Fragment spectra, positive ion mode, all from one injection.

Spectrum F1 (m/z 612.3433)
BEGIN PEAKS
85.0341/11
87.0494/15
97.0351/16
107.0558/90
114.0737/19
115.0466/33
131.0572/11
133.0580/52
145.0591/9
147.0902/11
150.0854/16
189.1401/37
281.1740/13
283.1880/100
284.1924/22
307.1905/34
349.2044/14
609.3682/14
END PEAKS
Fragments with one fitting formula: 145.0591 C5H9N2O3+. RT 245 s.

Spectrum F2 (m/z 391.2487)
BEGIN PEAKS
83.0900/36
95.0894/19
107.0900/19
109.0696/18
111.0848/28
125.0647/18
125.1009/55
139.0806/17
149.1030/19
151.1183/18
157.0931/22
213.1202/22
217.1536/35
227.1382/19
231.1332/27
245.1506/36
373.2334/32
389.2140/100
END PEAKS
Ion formula probably C21H36NaO5+. Another ion of the same compound would help confirm this. RT 264 s.

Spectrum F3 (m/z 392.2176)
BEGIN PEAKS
107.0540/24
108.0578/2
114.0716/6
137.1015/1
159.0876/1 C8H12N2Na+
164.0902/5 C6H14NO4+
165.0970/2
166.1053/2 C6H16NO4+
178.1067/2 C7H16NO4+
180.1224/7 C7H18NO4+
188.1166/2
192.1222/1 C8H18NO4+
229.1459/1
286.1695/26
287.1733/5
298.1704/2 C12H25N3NaO4+ loss of C6H6O
364.2243/1
392.2173/100 precursor
END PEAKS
Ion formula probably C18H31N3NaO5+. Another ion of the same compound would help confirm this. RT 223 s.

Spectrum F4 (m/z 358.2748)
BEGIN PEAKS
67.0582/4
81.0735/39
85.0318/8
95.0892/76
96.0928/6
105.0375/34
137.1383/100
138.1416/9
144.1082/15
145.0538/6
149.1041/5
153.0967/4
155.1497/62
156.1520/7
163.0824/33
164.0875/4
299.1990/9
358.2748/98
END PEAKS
Ion formula probably C21H37NNaO2+. Another ion of the same compound would help confirm this. Some main peaks are unassigned, so the spectrum may be mixed. RT 275 s.

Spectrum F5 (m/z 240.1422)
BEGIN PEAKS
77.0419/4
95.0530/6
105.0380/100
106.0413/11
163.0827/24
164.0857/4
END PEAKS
Candidate ion formulas, none certain: C13H22NOS+ 0.20. RT 269 s.

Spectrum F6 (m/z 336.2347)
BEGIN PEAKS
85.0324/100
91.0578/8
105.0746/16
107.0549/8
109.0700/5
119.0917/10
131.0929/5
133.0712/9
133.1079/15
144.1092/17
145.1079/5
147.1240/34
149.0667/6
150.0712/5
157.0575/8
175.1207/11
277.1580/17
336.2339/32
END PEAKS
Losses from the precursor: C3H9N to 277.1580. Fragments with one fitting formula: 147.1240 C5H15N4O+. RT 255 s.

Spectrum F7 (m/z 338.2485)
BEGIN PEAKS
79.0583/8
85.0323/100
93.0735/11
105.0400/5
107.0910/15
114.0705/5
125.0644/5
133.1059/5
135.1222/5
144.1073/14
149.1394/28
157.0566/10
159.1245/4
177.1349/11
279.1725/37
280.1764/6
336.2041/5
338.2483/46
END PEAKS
Losses from the precursor: C3H9N to 279.1725. Fragments with one fitting formula: 149.1394 C5H17N4O+. RT 270 s.

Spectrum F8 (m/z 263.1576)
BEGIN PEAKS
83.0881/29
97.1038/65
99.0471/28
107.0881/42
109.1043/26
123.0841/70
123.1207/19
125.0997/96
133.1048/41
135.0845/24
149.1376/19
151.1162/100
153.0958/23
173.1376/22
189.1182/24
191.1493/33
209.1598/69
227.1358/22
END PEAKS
Losses from the precursor: 2 H2O to 227.1358. RT 204 s.

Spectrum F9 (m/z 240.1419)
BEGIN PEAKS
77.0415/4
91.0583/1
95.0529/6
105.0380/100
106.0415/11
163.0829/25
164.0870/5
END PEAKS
Candidate ion formulas, none certain: C13H22NOS+ 0.26. RT 268 s.

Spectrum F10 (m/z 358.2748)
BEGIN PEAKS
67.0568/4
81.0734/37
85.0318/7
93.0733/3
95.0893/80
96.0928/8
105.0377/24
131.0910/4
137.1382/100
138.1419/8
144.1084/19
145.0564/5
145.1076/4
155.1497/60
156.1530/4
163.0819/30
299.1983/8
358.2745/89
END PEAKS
Ion formula probably C21H37NNaO2+. Another ion of the same compound would help confirm this. Some main peaks are unassigned, so the spectrum may be mixed. RT 276 s.

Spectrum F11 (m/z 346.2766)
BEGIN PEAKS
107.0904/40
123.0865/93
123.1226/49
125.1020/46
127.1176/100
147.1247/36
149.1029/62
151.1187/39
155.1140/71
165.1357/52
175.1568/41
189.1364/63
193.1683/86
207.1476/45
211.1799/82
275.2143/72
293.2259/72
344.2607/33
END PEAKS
Unknown. RT 256 s.

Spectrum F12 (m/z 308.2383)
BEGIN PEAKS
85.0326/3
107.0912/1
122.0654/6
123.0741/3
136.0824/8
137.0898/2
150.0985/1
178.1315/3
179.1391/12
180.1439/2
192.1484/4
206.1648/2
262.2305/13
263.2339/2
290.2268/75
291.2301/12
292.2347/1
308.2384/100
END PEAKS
Losses from the precursor: H2O to 290.2268, CH2O2 to 262.2305. RT 253 s.

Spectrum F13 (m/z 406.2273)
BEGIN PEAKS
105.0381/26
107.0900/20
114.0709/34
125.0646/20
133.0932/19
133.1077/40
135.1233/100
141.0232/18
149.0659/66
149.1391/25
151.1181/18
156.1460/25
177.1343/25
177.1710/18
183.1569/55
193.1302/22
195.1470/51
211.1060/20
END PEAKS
Fragments with one fitting formula: 149.1391 C5H17N4O+. RT 220 s.

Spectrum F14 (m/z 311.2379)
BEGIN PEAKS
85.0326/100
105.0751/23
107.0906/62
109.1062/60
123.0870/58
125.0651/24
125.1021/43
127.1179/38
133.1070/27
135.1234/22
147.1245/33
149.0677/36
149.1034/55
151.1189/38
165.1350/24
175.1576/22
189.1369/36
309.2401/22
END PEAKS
Fragments with one fitting formula: 147.1245 C5H15N4O+. RT 255 s.

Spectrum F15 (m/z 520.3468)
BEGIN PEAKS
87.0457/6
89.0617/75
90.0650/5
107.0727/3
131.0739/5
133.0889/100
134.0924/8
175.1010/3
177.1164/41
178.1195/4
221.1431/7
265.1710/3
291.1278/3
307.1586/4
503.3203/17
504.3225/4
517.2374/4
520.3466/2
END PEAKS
Losses from the precursor: NH3 to 503.3203. Fragments with one fitting formula: 87.0457 C4H7O2+. RT 193 s.

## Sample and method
Sample origin: Homo sapiens
Instrument: impact
Material: feces
Extract: methanol-water (1:1)
Clinical group: type 1 diabetes
Method: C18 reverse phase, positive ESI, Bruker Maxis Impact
Project: SEED Grants - - Fecal
Keywords: GNPS, SEED Grants, Metabolomics, Fecal
